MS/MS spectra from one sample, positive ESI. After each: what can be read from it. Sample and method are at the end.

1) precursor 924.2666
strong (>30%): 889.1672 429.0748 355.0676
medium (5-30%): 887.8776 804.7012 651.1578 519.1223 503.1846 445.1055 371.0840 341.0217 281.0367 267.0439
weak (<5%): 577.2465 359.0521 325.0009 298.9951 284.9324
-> Likely siloxane background ion. This scan alone may not settle the call. (p = 0.93). Retention time: 17.3 min.

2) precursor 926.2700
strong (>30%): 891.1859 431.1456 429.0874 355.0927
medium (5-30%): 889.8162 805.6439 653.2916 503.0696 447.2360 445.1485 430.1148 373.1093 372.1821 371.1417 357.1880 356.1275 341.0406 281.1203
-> Likely siloxane background ion. This scan alone may not settle the call. (p = 0.91). Retention time: 17.4 min.

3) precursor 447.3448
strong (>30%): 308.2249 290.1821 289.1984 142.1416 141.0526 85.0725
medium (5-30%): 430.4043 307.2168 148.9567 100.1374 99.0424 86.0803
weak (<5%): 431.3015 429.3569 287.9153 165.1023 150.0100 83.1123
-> Ion formula probably C28H47O4+. This scan alone may not settle the call. Much of the strong signal is not assigned to this ion. Retention time: 17.5 min.

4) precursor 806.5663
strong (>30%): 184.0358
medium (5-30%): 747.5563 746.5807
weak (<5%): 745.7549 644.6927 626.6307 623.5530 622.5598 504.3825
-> Likely the lipid PC 38:6 (C46H80NO8P, [M+H]+). (p = 0.81). Retention time: 17.6 min.
Peak formulas, by exact mass: 747.5563 = C44H78NO6P+• | 184.0358 = C4H11NO5P+

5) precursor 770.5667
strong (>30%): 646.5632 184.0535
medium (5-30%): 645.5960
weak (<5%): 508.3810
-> Ion formula probably C43H81NO8P+. Retention time: 17.9 min.

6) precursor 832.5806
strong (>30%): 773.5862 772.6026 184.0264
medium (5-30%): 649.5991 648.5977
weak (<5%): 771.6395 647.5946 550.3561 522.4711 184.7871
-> Ion formula probably C48H83NO8P+. Another ion of the same compound would help confirm this. Much of the strong signal is not assigned to this ion. Retention time: 18.5 min.

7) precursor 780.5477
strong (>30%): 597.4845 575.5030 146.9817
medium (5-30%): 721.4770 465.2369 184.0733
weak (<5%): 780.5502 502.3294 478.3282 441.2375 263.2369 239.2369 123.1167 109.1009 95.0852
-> Ion C42H80NNaO8P+, likely [M+Na]+ of C42H80NO8P; structure open. Class: Glycerophospholipids. (p = 0.83). Retention time: 18.8 min.
Peak formulas, by exact mass: 780.5502 = C42H80NNaO8P+ precursor | 721.4770 = C39H71NaO8P+ loss of C3H9N | 575.5030 = C37H67O4+ | 465.2369 = C23H39NaO6P+ | 146.9817 = C2H5NaO4P+

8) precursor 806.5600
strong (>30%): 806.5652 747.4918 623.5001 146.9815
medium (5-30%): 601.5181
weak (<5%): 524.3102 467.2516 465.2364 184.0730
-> Ion formula probably C44H82NNaO8P+. Class: Glycerophospholipids. This scan alone may not settle the call. (p = 0.70). Retention time: 18.9 min.
Peak formulas, by exact mass: 806.5652 = C44H82NNaO8P+ precursor | 747.4918 = C41H73NaO8P+ loss of C3H9N | 146.9815 = C2H5NaO4P+

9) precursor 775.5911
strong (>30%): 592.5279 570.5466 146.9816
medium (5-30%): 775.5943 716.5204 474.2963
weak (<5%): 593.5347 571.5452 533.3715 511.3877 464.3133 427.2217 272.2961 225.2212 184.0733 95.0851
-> Ion formula probably C42H84N2O8P+. This scan alone may not settle the call. (p = 0.61). Retention time: 19.2 min.
Peak formulas, by exact mass: 775.5943 = C42H84N2O8P+ precursor | 716.5204 = C39H75NO8P+ loss of C3H9N | 592.5279 = C37H70NO4+ loss of C5H14NO4P | 570.5466 = C35H72NO4+ | 474.2963 = C24H45NO6P+

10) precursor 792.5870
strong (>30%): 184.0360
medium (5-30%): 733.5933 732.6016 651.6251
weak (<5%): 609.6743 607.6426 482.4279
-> Ion formula probably C46H83NO7P+. Class: Glycerophospholipids. (p = 0.86). Retention time: 19.2 min.
Peak formulas, by exact mass: 184.0360 = C4H11NO5P+

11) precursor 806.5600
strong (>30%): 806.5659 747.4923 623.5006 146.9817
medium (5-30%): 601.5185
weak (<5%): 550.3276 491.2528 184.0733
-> Likely the lipid PC 36:3 (C44H82NO8P, [M+Na]+). (p = 0.83). Retention time: 19.2 min.
Peak formulas, by exact mass: 806.5659 = C44H82NNaO8P+ precursor | 747.4923 = C41H73NaO8P+ loss of C3H9N | 146.9817 = C2H5NaO4P+

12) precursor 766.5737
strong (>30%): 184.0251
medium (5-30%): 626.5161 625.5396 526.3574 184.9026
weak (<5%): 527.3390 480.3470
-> Ion formula probably C44H81NO7P+. This scan alone may not settle the call. Retention time: 19.3 min.

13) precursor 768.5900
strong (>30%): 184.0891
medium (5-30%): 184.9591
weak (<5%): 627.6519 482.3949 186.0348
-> Tentatively the lipid PC O-36:4 (C44H82NO7P, [M+H]+). Another ion of the same compound would help confirm this. (p = 0.56). Retention time: 19.6 min.

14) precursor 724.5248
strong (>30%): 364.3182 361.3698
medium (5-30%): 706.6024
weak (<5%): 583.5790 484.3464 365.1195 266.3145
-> Ion formula probably C41H75NO7P+. This scan alone may not settle the call. Retention time: 19.9 min.

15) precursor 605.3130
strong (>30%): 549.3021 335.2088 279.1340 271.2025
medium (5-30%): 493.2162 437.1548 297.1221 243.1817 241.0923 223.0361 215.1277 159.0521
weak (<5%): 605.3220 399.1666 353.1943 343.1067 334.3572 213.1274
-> Composition C33H51O6P2+; not identified further. This scan alone may not settle the call. Retention time: 20.0 min.

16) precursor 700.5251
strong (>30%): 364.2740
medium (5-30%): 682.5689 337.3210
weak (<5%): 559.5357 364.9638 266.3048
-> Ion formula probably C39H75NO7P+. (p = 0.69). Retention time: 20.2 min.

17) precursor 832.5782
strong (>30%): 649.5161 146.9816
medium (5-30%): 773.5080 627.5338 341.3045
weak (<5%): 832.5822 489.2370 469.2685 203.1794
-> Tentatively the lipid PC 38:4 (C46H84NO8P, [M+Na]+). (p = 0.50). Retention time: 20.5 min.
Peak formulas, by exact mass: 832.5822 = C46H84NNaO8P+ precursor | 773.5080 = C43H75NaO8P+ loss of C3H9N | 489.2370 = C25H39NaO6P+ | 341.3045 = C21H41O3+ | 146.9816 = C2H5NaO4P+

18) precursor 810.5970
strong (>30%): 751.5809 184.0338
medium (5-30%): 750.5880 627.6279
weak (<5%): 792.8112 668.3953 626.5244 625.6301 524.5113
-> Ion formula probably C46H85NO8P+. This scan alone may not settle the call. Retention time: 20.6 min.

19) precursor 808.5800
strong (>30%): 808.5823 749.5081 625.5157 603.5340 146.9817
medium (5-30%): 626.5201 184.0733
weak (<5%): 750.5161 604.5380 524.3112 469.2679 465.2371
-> Composition C44H84NNaO8P+; not identified further. Class: Glycerophospholipids. (p = 0.95). Retention time: 20.8 min.
Peak formulas, by exact mass: 808.5823 = C44H84NNaO8P+ precursor | 749.5081 = C41H75NaO8P+ loss of C3H9N | 146.9817 = C2H5NaO4P+

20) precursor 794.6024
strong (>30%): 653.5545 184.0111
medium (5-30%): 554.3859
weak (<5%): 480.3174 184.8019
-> Ion formula probably C46H85NO7P+. This scan alone may not settle the call. Much of the strong signal is not assigned to this ion. Retention time: 20.8 min.

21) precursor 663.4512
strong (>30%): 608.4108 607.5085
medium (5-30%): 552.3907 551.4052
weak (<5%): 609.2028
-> Composition C42H64O4P+; not identified further. This scan alone may not settle the call. Retention time: 20.9 min.

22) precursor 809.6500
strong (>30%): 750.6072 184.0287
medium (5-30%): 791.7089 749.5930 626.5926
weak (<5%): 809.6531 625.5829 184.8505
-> Ion formula probably C47H90N2O6P+. This scan alone may not settle the call. Retention time: 21.0 min.

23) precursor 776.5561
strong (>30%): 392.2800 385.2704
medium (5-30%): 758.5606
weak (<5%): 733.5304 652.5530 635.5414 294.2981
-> Ion formula probably C45H79NO7P+. This scan alone may not settle the call. (p = 0.65). Retention time: 21.2 min.
Peak formulas, by exact mass: 392.2800 = C23H38NO4+ | 385.2704 = C18H42O6P+

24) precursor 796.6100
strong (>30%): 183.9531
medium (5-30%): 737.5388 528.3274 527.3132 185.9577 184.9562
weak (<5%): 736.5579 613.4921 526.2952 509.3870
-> Ion formula probably C46H85NO7P+. What was isolated is the M+2 isotope of that ion. Retention time: 21.2 min.

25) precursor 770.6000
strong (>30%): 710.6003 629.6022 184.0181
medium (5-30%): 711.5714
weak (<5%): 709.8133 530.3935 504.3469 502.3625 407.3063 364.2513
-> Ion formula probably C44H85NO7P+. This scan alone may not settle the call. Retention time: 21.4 min.

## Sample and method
Organism or sample type: Homo sapiens
Mass spectrometer: LTQ Velos ETD
Study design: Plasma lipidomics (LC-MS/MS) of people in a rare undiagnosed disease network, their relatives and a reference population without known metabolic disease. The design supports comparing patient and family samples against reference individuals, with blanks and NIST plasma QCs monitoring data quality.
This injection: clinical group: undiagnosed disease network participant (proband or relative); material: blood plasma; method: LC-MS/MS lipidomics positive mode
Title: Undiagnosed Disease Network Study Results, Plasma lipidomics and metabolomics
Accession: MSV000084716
